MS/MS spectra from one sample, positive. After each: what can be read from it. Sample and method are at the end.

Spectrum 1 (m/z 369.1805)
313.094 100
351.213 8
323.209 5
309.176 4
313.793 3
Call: Best ion formula, uncertain: C21H25N2O4+. A better scan would help confirm this. Much of the strong signal is not assigned to this ion. Retention time: 5.0 min.

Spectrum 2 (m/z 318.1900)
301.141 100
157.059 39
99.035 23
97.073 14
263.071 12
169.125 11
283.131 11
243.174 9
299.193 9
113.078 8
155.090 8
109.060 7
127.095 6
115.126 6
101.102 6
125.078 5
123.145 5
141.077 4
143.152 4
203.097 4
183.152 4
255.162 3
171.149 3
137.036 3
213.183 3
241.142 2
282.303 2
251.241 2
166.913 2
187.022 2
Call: The ion is C15H28NO6+. A better scan would help confirm this. Retention time: 5.0 min.

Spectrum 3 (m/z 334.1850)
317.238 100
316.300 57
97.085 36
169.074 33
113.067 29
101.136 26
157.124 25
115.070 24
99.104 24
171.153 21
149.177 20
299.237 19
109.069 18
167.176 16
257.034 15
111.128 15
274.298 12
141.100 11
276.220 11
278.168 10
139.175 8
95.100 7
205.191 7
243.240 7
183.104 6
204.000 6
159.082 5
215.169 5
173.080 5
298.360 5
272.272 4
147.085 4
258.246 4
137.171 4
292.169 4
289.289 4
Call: The ion is C15H28NO7+. A better scan would help confirm this. Retention time: 4.8 min.

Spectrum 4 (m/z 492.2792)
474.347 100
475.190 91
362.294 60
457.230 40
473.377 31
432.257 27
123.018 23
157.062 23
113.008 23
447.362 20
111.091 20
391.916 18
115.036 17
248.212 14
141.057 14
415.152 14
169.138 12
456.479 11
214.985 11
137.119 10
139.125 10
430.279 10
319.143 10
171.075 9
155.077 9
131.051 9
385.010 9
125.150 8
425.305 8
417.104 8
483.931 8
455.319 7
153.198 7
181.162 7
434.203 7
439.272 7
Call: The ion is C23H42NO10+. A better scan would help confirm this. Retention time: 4.8 min.

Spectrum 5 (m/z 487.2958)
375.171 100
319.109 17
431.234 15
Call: [M+H]+ of C29H43O4P; best candidate, uncertain: CC(C)(C)c1cc2c(c(C(C)(C)C)c1)OP(=O)(O)Oc1c(cc(C(C)(C)C)cc1C(C)(C)C)C2. Likely class: Organic phosphoric acids and derivatives. (p = 0.54). Retention time: 5.1 min.
Peak formulas, by exact mass: 319.109 C17H20O4P+ loss of C12H24; 375.171 C21H28O4P+ loss of C8H16; 431.234 C25H36O4P+ loss of C4H8
Ranked candidates for C29H43O4P [M+H]+: CC(C)(C)c1cc2c(c(C(C)(C)C)c1)OP(=O)(O)Oc1c(cc(C(C)(C)C)cc1C(C)(C)C)C2, p=54%; CC(C)(C)c1ccc2c(C(C)(C)C)c1Cc1c(C(C)(C)C)ccc(c1C(C)(C)C)OP(=O)(O)O2, p=4%; COP1(=O)Oc2c(cc(C(C)(C)C)cc2C(C)(C)C)-c2cc(C(C)(C)C)cc(C(C)(C)C)c2O1, p=4%; CC(C)(C)c1cc2c(c(C(C)(C)C)c1)Cc1c(cc(C(C)(C)C)cc1C(C)(C)C)OP(=O)(O)O2, p=4%; not listed, p=34%

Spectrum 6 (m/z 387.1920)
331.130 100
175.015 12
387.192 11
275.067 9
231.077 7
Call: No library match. Ranked ion formulas (unconfirmed): C19H32O6P+ (100% of fragment height). Losses from the precursor: C4H8 to 331.130. Retention time: 4.8 min.

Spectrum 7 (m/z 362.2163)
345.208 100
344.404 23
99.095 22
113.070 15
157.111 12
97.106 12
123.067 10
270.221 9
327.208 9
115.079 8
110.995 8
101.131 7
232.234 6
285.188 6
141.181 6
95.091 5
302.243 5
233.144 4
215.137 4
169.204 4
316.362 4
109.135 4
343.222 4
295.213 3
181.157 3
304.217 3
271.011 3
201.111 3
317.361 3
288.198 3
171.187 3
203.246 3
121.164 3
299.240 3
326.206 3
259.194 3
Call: The ion is C17H32NO7+. A better scan would help confirm this. Much of the strong signal is not assigned to this ion. Retention time: 4.7 min.

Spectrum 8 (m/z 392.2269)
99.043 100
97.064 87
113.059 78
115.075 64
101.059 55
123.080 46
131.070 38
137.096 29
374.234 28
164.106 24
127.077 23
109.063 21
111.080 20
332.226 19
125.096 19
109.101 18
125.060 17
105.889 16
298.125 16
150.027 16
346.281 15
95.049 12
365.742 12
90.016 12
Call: Best ion formula, uncertain: C18H34NO8+. (p = 0.64). Retention time: 4.8 min.
Peak formulas, by exact mass: 95.049 C6H7O+; 97.064 C6H9O+; 99.043 C5H7O2+; 101.059 C5H9O2+; 109.101 C8H13+; 111.080 C7H11O+; 113.059 C6H9O2+; 115.075 C6H11O2+; 123.080 C8H11O+; 125.060 C7H9O2+; 125.096 C8H13O+; 131.070 C6H11O3+; 137.096 C9H13O+; 164.106 C10H14NO+

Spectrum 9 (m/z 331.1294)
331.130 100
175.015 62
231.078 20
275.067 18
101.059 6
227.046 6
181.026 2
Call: Best ion formula, uncertain: C15H24O6P+. (p = 0.50). Retention time: 4.7 min.
Peak formulas, by exact mass: 101.059 C5H9O2+; 175.015 C6H8O4P+ loss of C9H16O2; 227.046 C10H12O4P+ loss of C5H12O2; 231.078 C10H16O4P+ loss of C5H8O2; 275.067 C11H16O6P+ loss of C4H8; 331.130 precursor
Ranked candidates for C15H23O6P [M+H]+: CCCCOP(=O)(OCC1(CO)COC1)Oc1ccccc1 (in silico), p=15%; not listed, p=85%

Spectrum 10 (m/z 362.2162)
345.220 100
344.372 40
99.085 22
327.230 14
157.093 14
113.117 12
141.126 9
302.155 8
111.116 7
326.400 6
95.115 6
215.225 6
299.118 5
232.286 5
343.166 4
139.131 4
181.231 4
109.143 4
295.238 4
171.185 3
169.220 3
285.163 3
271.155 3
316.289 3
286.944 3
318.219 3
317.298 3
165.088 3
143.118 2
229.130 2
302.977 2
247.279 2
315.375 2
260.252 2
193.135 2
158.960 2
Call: The ion is C17H32NO7+. A better scan would help confirm this. Much of the strong signal is not assigned to this ion. Retention time: 5.0 min.

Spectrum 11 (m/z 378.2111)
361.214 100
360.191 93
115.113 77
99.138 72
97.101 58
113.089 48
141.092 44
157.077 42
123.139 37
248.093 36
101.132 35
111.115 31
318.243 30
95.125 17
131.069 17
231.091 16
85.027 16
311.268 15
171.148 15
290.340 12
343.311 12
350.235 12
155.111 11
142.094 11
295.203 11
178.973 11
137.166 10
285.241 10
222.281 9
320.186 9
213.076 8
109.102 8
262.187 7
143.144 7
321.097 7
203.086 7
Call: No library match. Formula: undetermined. Small ions: 109.102 C8H13+, 101.132 C7H17+, 97.101 C7H13+. Retention time: 5.0 min.

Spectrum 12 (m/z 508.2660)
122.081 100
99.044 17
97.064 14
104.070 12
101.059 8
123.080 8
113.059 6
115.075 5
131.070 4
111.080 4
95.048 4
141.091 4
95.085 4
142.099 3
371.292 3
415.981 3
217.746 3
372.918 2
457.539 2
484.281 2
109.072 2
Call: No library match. Formula: undetermined. Small ions: 123.080 C8H11O+, 122.081 C4H12NO3+, 113.059 C6H9O2+, 104.070 C4H10NO2+, 101.059 C5H9O2+, 99.044 C5H7O2+, 97.064 C6H9O+. Retention time: 4.7 min.

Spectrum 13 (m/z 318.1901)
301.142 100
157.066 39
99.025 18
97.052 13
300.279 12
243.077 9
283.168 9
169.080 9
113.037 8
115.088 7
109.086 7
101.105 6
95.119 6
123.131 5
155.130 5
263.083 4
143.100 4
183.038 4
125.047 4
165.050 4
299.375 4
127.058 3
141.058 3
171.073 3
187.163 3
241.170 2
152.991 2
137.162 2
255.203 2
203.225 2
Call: The ion is C15H28NO6+. A better scan would help confirm this. Much of the strong signal is not assigned to this ion. Retention time: 4.8 min.

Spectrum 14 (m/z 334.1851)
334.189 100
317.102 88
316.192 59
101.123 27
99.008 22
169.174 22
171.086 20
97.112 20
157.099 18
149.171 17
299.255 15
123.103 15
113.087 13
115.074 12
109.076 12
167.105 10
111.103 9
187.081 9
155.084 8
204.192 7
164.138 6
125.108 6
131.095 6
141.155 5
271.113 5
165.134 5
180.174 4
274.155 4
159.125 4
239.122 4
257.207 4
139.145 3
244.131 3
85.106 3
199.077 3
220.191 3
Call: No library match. Formula: undetermined. Small ions: 109.076 C6H9N2+, 99.008 C4H3O3+. Retention time: 5.1 min.

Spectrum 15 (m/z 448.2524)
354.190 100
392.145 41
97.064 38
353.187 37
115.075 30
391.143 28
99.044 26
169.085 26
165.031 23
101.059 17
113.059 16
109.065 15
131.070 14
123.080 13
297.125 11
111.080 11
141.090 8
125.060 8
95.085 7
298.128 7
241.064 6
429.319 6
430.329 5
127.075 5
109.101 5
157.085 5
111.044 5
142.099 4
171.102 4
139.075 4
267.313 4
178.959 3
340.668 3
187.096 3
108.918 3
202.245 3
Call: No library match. Formula: undetermined. Small ions: 131.070 C6H11O3+, 125.060 C7H9O2+, 115.075 C6H11O2+, 113.059 C6H9O2+, 111.080 C7H11O+, 109.065 C7H9O+, 101.059 C5H9O2+, 99.044 C5H7O2+, 97.064 C6H9O+, 95.085 C7H11+. Retention time: 4.9 min.

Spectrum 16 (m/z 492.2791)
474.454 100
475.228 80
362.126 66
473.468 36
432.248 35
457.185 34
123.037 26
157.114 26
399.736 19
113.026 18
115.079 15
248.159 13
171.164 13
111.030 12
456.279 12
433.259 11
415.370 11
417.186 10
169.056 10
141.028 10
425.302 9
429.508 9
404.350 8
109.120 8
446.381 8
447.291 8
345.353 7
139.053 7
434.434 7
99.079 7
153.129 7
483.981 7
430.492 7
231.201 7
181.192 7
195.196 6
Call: The ion is C23H42NO10+. A better scan would help confirm this. Retention time: 5.1 min.

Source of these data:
Instrument: LTQ Velos ETD
Study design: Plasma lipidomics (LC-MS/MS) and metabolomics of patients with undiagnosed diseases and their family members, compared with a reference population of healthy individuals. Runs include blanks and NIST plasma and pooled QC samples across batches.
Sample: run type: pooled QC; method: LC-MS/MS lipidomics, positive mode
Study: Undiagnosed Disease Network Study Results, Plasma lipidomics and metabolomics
